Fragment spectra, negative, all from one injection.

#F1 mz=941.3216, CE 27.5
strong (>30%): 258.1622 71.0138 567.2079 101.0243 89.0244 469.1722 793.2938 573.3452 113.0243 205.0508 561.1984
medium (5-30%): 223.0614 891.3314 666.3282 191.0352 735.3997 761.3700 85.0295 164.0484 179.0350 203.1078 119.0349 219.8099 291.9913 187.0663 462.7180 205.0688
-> Low-mass fragments fit 113.0243 C5H5O3-, 101.0243 C4H5O3-, 89.0244 C3H5O3-, 85.0295 C4H5O2-, 71.0138 C3H3O2-. Possible markers: 113.0243 (hexuronic acid or hexose fragment), 89.0244 (lactate).

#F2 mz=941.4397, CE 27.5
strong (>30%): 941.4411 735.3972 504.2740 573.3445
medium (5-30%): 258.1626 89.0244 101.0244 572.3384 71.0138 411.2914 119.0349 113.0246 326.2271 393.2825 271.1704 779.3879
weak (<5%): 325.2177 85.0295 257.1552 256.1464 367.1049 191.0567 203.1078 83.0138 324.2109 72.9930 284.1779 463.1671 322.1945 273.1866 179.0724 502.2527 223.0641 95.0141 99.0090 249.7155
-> Ion formula probably C46H69O20-.
Fragment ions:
- 71.0138 = C3H3O2-
- 83.0138 = C4H3O2-
- 85.0295 = C4H5O2-
- 89.0244 = C3H5O3-
- 101.0244 = C4H5O3-
- 113.0246 = C5H5O3-
- 119.0349 = C4H7O4-
- 191.0567 = C7H11O6-
- 203.1078 = C13H15O2-
- 256.1464 = C17H20O2-•
- 257.1552 = C17H21O2-
- 258.1626 = C17H22O2-•
- 271.1704 = C18H23O2-
- 325.2177 = C22H29O2-
- 367.1049 = C17H19O9-
- 411.2914 = C27H39O3-
- 504.2740 = C28H40O8-•
- 572.3384 = C33H48O8-•
- 573.3445 = C33H49O8-
- 735.3972 = C39H59O13-
- 779.3879 = C40H59O15-
- 941.4411 = C46H69O20- (precursor)

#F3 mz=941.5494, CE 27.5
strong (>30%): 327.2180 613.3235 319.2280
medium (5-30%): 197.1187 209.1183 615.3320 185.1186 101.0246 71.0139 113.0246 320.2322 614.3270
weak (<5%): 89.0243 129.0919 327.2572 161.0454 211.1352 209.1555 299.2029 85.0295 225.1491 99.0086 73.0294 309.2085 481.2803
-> Low-mass fragments fit 113.0246 C5H5O3-, 101.0246 C4H5O3-, 71.0139 C3H3O2-.

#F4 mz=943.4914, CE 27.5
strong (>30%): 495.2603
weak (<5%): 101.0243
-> Ion formula probably C47H75O19-.
Fragment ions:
- 495.2603 = C26H39O9-

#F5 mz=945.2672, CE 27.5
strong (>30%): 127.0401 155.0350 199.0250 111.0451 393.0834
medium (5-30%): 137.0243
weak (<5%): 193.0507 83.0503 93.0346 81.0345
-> Low-mass fragments fit 127.0401 C6H7O3-, 111.0451 C6H7O2-.

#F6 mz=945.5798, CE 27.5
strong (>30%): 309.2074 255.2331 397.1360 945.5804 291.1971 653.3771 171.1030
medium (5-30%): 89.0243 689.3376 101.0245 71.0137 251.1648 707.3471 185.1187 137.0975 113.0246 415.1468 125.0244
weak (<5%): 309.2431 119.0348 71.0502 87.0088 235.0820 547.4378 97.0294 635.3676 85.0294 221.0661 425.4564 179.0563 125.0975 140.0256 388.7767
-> Ion formula probably C49H85O17-.
Fragment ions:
- 71.0137 = C3H3O2-
- 89.0243 = C3H5O3-
- 101.0245 = C4H5O3-
- 113.0246 = C5H5O3-
- 125.0244 = C6H5O3-
- 137.0975 = C9H13O-
- 171.1030 = C9H15O3-
- 185.1187 = C10H17O3-
- 251.1648 = C15H23O3-
- 255.2331 = C16H31O2-
- 291.1971 = C18H27O3-
- 309.2074 = C18H29O4-
- 309.2431 = C19H33O3-
- 397.1360 = C15H25O12-
- 415.1468 = C15H27O13-
- 653.3771 = C31H57O14-
- 689.3376 = C33H53O15-
- 707.3471 = C33H55O16-
- 945.5804 = C49H85O17- (precursor)

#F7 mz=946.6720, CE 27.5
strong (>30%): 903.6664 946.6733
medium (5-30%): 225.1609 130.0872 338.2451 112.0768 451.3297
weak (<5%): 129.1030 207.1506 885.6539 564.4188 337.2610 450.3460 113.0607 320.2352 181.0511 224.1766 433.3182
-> Ion formula probably C49H88N9O9-.
Fragment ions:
- 112.0768 = C6H10NO-
- 129.1030 = C6H13N2O-
- 130.0872 = C6H12NO2-
- 207.1506 = C12H19N2O-
- 225.1609 = C12H21N2O2-
- 338.2451 = C18H32N3O3-
- 903.6664 = C48H87N8O8- (HNCO lost)
- 946.6733 = C49H88N9O9- (precursor)
Candidates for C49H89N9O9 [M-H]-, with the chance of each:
- CCC(C)C1NC(=O)C(CC(C)C)NC(=O)C(CC(C)C)NC(=O)CNC(=O)C(C(C)CC)NC(=O)C(C(C)CC)NC(=O)C(C(C)C)NC(=O)C(CC(C)C)NC(=O)C(C(C)CC)NC1=O, p=0.17
- CCC(C)C1NC(=O)CNC(=O)C(CC(C)C)NC(=O)C(CC(C)C)NC(=O)C(C(C)CC)NC(=O)C(C(C)CC)NC(=O)C(CC(C)C)NC(=O)C(C(C)C)NC(=O)C(C(C)CC)NC1=O, p=0.04
- not listed, p=0.79

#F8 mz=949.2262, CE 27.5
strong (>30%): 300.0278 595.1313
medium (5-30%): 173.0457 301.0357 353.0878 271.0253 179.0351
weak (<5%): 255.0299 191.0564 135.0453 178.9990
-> C42H45O25-; most likely C42H46O25 as [M-H]-. No structure assigned.
Fragment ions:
- 173.0457 = C7H9O5-
- 179.0351 = C9H7O4-
- 300.0278 = C15H8O7-•
- 301.0357 = C15H9O7-
- 353.0878 = C16H17O9-
- 595.1313 = C26H27O16-

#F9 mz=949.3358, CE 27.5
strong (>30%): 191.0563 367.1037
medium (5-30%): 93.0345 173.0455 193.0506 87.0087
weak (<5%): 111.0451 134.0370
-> Low-mass fragments fit 93.0345 C6H5O-, 87.0087 C3H3O3-. Possible markers: 93.0345 (phenolate).

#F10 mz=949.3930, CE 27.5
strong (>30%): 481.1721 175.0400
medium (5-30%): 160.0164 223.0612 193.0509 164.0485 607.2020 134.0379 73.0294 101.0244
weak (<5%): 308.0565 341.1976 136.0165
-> Low-mass fragments fit 101.0244 C4H5O3-, 73.0294 C3H5O2-.

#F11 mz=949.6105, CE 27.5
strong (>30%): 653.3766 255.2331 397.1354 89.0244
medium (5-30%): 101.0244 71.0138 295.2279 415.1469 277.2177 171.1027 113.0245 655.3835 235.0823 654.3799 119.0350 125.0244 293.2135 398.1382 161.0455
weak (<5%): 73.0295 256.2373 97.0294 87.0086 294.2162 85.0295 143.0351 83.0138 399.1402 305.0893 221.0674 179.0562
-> Low-mass fragments fit 171.1027 C9H15O3-, 125.0244 C6H5O3-, 113.0245 C5H5O3-, 101.0244 C4H5O3-, 89.0244 C3H5O3-, 71.0138 C3H3O2-. Possible markers: 89.0244 (lactate).

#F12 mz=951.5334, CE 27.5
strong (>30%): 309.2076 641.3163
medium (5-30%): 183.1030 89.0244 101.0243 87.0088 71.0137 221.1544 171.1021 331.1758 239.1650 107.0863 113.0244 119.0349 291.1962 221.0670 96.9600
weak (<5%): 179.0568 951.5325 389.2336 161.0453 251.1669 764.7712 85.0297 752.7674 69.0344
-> Ion formula probably C50H79O17-.
Fragment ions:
- 71.0137 = C3H3O2-
- 87.0088 = C3H3O3-
- 89.0244 = C3H5O3-
- 101.0243 = C4H5O3-
- 107.0863 = C8H11-
- 113.0244 = C5H5O3-
- 119.0349 = C4H7O4-
- 171.1021 = C9H15O3-
- 179.0568 = C6H11O6-
- 183.1030 = C10H15O3-
- 221.0670 = C8H13O7-
- 221.1544 = C14H21O2-
- 239.1650 = C14H23O3-
- 291.1962 = C18H27O3-
- 309.2076 = C18H29O4-
- 331.1758 = C16H27O7-
- 641.3163 = C32H49O13-
- 951.5325 = C50H79O17- (precursor)

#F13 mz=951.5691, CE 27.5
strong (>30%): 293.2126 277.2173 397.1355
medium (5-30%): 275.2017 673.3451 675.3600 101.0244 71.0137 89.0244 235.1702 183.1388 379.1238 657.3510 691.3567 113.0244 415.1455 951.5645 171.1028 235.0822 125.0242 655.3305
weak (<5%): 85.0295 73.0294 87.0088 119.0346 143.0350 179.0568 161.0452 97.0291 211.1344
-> Low-mass fragments fit 171.1028 C9H15O3-, 125.0242 C6H5O3-, 113.0244 C5H5O3-, 101.0244 C4H5O3-, 89.0244 C3H5O3-, 71.0137 C3H3O2-. Possible markers: 89.0244 (lactate).

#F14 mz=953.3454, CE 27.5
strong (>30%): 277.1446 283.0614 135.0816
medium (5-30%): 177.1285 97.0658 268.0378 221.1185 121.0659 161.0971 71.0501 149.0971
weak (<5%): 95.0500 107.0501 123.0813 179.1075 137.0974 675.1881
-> Low-mass fragments fit 149.0971 C10H13O-, 135.0816 C9H11O-, 121.0659 C8H9O-, 97.0658 C6H9O-, 71.0501 C4H7O-.

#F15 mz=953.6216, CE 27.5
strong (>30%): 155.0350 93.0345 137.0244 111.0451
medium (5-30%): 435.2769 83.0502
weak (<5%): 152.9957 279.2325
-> Low-mass fragments fit 111.0451 C6H7O2-, 93.0345 C6H5O-, 83.0502 C5H7O-. Possible markers: 93.0345 (phenolate).

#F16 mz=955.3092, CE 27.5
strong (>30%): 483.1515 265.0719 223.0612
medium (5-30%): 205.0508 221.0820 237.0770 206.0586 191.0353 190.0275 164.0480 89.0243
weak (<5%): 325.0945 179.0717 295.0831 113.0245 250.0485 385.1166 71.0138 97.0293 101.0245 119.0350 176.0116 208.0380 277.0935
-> C43H55O24-; most likely C43H56O24 as [M-H]-. No structure assigned.
Fragment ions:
- 89.0243 = C3H5O3-
- 113.0245 = C5H5O3-
- 179.0717 = C10H11O3-
- 191.0353 = C10H7O4-
- 205.0508 = C11H9O4-
- 221.0820 = C12H13O4-
- 223.0612 = C11H11O5-
- 237.0770 = C12H13O5-
- 265.0719 = C13H13O6-
- 295.0831 = C14H15O7-
- 325.0945 = C15H17O8-
- 483.1515 = C22H27O12-

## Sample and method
Study organism: Coptis chinensis
Mass spectrometer: Q Exactive
Project: Reference metabolome of Coptis chinensis, several tissues, redundant spectra removed
